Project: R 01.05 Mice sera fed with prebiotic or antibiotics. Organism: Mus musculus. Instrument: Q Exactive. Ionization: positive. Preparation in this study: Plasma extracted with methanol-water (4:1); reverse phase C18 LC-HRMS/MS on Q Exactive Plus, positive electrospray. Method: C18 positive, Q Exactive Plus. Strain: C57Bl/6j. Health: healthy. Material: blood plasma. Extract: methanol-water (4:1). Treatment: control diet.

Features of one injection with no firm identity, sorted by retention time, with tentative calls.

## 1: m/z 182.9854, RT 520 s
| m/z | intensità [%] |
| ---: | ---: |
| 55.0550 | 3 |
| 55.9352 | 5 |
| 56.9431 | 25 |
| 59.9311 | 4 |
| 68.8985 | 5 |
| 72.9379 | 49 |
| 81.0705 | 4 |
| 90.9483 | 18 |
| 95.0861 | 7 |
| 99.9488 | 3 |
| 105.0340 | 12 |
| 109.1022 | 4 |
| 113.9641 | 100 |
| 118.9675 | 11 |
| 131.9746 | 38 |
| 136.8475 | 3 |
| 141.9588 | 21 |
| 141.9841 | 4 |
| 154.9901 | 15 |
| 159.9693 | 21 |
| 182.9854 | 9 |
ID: Likely inorganic or metal-containing ion. Confidence 0.80.

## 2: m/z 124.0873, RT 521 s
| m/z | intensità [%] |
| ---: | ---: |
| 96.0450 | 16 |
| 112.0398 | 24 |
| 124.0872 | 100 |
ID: Best ion formula, uncertain: C6H10N3+.

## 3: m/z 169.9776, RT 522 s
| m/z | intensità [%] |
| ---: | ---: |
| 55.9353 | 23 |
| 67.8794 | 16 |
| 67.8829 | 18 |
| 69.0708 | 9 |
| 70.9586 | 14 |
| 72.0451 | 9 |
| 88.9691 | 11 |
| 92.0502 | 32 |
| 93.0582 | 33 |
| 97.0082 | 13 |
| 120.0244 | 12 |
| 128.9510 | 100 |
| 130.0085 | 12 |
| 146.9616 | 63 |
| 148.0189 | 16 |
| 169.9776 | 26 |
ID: Likely inorganic or metal-containing ion. Confidence 0.80.

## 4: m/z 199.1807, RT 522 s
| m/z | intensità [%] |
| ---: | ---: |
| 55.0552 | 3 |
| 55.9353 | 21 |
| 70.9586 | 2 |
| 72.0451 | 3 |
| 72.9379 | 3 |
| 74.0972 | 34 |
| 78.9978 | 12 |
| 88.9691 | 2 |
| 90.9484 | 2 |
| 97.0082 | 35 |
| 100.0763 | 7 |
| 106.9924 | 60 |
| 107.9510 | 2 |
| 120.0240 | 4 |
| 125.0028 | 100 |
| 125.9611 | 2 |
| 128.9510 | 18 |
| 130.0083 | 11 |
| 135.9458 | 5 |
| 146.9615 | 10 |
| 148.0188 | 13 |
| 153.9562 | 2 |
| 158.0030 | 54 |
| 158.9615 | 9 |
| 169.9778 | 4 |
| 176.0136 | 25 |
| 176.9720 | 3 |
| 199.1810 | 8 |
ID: Best ion formula, uncertain: C11H23N2O+. Much of the strong signal is not assigned to this ion.

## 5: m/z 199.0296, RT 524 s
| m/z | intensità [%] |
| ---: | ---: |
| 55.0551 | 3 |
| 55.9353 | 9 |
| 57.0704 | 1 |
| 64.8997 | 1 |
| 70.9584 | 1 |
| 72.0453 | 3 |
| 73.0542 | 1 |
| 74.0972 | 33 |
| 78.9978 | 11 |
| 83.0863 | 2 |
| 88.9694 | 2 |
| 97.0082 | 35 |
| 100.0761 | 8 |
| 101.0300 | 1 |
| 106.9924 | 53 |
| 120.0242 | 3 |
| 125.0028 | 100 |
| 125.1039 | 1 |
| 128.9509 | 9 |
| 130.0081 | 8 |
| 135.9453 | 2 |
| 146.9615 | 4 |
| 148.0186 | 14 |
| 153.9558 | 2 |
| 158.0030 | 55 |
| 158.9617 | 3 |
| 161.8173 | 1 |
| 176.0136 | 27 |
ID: Unassigned.

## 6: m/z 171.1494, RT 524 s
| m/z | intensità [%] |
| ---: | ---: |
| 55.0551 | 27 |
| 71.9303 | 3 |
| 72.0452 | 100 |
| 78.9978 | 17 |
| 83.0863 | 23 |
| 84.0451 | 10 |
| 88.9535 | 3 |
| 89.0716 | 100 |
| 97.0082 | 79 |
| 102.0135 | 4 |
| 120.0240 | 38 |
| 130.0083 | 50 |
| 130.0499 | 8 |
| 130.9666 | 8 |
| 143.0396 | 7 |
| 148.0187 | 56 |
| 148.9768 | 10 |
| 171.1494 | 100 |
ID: Likely formula C9H18N2O ([M+H]+, ion C9H19N2O+). Confidence 0.79.
Peak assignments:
55.0551 = C4H7+
72.0452 = C3H6NO+
83.0863 = C6H11+
84.0451 = C4H6NO+
89.0716 = C3H9N2O+
171.1494 = C9H19N2O+ (precursor)
Structure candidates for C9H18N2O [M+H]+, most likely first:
3-Cyclohexyl-1,1-dimethylurea, CN(C)C(=O)NC1CCCCC1 0.43
none of these 0.57

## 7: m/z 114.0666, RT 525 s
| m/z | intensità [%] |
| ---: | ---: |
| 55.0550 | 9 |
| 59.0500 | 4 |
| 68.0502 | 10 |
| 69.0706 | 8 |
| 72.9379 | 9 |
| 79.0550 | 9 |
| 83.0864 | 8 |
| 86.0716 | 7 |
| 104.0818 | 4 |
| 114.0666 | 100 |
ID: Composition C4H8N3O+; not identified further.

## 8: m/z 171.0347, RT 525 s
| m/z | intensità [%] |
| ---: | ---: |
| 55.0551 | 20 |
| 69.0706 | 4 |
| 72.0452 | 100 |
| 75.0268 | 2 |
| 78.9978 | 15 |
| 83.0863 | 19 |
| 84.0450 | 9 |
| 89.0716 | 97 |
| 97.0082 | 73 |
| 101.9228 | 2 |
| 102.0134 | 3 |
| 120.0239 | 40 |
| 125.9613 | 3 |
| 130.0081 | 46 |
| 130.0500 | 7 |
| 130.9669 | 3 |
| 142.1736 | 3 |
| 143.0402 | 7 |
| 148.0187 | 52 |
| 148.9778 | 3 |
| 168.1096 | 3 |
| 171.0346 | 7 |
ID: Fragments with one fitting formula: 84.0450 C4H6NO+.

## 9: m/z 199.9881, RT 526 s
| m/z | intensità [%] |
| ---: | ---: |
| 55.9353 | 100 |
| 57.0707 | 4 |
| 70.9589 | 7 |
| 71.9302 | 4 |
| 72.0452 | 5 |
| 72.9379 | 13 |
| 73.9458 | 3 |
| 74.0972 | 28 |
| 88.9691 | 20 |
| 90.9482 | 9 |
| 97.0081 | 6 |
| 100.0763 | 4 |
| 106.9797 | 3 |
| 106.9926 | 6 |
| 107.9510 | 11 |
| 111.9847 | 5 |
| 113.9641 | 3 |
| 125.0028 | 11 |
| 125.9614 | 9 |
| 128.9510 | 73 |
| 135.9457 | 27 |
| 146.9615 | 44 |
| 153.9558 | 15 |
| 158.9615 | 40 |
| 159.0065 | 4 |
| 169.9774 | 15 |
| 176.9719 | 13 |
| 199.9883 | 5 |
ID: Likely inorganic or metal-containing ion. Confidence 0.80.

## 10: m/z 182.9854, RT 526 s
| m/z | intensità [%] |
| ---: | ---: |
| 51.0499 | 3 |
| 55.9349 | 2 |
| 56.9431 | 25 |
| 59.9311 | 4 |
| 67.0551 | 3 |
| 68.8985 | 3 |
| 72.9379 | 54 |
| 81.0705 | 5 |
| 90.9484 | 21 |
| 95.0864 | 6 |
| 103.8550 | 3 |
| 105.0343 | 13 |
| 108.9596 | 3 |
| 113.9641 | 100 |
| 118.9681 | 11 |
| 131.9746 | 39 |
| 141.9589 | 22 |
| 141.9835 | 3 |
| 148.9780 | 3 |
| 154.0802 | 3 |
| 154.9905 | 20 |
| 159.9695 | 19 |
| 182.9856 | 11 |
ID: Likely inorganic or metal-containing ion. Confidence 0.80.

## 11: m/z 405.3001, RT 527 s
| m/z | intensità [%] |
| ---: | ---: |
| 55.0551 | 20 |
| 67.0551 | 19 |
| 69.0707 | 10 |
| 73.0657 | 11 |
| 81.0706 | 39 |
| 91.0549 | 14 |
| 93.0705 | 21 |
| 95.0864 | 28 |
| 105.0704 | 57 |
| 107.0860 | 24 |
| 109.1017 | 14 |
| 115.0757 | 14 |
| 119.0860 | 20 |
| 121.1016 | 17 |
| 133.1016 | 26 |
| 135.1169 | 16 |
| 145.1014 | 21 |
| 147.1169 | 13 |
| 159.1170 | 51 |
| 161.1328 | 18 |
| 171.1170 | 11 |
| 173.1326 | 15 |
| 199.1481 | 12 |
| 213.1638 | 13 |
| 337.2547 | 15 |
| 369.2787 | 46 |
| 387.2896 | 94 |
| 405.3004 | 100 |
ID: Composition C25H41O4+; not identified further. Class: Steroids and steroid derivatives. Confidence 1.00.
Peak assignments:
55.0551 = C4H7+
67.0551 = C5H7+
69.0707 = C5H9+
73.0657 = C4H9O+
81.0706 = C6H9+
91.0549 = C7H7+
93.0705 = C7H9+
95.0864 = C7H11+
105.0704 = C8H9+
107.0860 = C8H11+
109.1017 = C8H13+
115.0757 = C6H11O2+
119.0860 = C9H11+
121.1016 = C9H13+
133.1016 = C10H13+
135.1169 = C10H15+
145.1014 = C11H13+
147.1169 = C11H15+
159.1170 = C12H15+
161.1328 = C12H17+
171.1170 = C13H15+
173.1326 = C13H17+
199.1481 = C15H19+
213.1638 = C16H21+
337.2547 = C24H33O+
405.3004 = C25H41O4+ (precursor)

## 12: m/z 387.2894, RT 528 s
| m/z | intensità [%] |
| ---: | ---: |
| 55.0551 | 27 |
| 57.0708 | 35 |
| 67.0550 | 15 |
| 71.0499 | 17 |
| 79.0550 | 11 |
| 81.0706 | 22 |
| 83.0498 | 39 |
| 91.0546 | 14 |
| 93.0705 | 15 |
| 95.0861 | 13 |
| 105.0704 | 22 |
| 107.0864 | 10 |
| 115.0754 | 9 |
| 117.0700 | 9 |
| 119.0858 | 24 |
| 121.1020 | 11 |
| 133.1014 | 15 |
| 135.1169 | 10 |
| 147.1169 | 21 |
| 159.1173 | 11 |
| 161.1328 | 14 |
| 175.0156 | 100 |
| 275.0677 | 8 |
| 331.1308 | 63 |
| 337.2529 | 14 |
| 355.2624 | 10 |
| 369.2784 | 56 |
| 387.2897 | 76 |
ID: Best ion formula, uncertain: C25H39O3+. Confidence 0.83.
Peak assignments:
55.0551 = C4H7+
57.0708 = C4H9+
67.0550 = C5H7+
71.0499 = C4H7O+
79.0550 = C6H7+
81.0706 = C6H9+
83.0498 = C5H7O+
91.0546 = C7H7+
93.0705 = C7H9+
95.0861 = C7H11+
105.0704 = C8H9+
107.0864 = C8H11+
115.0754 = C6H11O2+
117.0700 = C9H9+
119.0858 = C9H11+
121.1020 = C9H13+
133.1014 = C10H13+
135.1169 = C10H15+
147.1169 = C11H15+
159.1173 = C12H15+
161.1328 = C12H17+
337.2529 = C24H33O+
387.2897 = C25H39O3+ (precursor)
Structure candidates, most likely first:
COC(=O)CCC(C)C1CCC2C3=CCC4CC(=O)CCC4(C)C3CCC21C as [M+H]+ 0.30
COC(=O)CCC(C)C1CCC2C3CC(=O)C4CC=CCC4(C)C3CCC12C as [M+H]+ 0.08
COC(=O)CCC(C)C1CCC2C3C(O)C(O)C4CC(O)CCC4(C)C3CCC12C as [M+H-2H2O]+ 0.07
none of these 0.55

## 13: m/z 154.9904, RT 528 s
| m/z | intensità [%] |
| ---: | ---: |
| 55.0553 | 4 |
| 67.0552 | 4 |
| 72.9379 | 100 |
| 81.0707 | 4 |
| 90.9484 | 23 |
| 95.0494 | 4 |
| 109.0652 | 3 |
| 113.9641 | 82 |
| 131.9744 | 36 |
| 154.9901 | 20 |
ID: Likely inorganic or metal-containing ion. Confidence 0.80.

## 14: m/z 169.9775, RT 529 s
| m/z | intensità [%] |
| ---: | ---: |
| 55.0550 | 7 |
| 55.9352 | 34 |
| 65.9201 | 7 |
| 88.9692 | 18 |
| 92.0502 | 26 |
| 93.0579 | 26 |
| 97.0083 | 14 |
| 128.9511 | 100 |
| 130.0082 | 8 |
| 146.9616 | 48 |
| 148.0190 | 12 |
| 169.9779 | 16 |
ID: Likely inorganic or metal-containing ion. Confidence 0.80.

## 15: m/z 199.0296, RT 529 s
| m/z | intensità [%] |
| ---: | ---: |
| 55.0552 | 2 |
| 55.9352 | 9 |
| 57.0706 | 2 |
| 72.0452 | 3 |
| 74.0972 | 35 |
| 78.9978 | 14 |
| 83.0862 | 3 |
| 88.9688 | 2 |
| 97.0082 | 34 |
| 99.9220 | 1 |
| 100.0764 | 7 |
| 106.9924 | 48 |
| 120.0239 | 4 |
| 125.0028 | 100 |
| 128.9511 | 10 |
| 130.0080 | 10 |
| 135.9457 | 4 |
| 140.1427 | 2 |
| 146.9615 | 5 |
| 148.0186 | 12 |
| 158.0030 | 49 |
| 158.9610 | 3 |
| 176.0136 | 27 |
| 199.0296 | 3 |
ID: No annotation.

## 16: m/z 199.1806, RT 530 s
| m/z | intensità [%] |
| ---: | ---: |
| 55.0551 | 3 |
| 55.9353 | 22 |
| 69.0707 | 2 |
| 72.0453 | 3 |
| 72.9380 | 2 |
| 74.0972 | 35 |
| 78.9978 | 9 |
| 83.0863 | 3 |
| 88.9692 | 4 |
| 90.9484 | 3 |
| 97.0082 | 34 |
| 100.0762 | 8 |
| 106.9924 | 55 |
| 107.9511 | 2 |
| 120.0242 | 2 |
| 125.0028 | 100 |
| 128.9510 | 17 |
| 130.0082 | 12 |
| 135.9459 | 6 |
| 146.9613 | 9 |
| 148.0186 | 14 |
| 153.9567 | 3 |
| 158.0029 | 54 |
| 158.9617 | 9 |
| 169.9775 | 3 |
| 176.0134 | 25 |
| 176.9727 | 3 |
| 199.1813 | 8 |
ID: Best ion formula, uncertain: C11H23N2O+. A better scan would help confirm this. Much of the strong signal is not assigned to this ion.

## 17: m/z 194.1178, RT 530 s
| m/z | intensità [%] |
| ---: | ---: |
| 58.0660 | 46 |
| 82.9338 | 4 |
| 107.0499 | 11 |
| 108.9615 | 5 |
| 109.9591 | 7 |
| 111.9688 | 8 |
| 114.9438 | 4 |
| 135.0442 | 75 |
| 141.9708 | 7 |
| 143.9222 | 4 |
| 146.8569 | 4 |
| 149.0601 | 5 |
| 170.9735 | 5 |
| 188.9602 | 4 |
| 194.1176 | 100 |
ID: Best ion formula, uncertain: C11H16NO2+. The call may need more than this one scan. Confidence 0.77.
Peak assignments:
58.0660 = C3H8N+
107.0499 = C7H7O+
135.0442 = C8H7O2+
149.0601 = C9H9O2+
194.1176 = C11H16NO2+ (precursor)
Structure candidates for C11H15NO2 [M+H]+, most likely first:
Butyl 4-aminobenzoate, CCCCOC(=O)c1ccc(N)cc1 0.19
none of these 0.81

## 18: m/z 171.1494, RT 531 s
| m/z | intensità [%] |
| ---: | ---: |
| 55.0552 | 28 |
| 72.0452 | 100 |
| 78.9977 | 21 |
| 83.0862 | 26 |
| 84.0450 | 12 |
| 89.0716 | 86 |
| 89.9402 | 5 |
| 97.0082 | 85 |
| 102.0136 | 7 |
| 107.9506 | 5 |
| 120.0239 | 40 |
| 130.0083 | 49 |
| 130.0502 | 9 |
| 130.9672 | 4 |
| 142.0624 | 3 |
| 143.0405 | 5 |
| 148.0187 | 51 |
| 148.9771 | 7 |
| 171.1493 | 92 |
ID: Likely formula C9H18N2O ([M+H]+, ion C9H19N2O+). Confidence 0.79.
Peak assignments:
55.0552 = C4H7+
72.0452 = C3H6NO+
83.0862 = C6H11+
84.0450 = C4H6NO+
89.0716 = C3H9N2O+
171.1493 = C9H19N2O+ (precursor)
Structure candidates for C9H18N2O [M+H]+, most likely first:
3-Cyclohexyl-1,1-dimethylurea, CN(C)C(=O)NC1CCCCC1 0.43
none of these 0.57

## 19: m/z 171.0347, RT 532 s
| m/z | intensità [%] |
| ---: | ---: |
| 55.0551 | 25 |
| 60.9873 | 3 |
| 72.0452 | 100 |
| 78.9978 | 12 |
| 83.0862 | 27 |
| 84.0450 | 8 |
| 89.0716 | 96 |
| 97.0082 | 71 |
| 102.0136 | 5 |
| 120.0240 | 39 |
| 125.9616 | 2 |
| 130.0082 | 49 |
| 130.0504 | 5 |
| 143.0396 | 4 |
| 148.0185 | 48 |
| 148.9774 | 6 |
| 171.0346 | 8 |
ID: Fragments with one fitting formula: 84.0450 C4H6NO+.
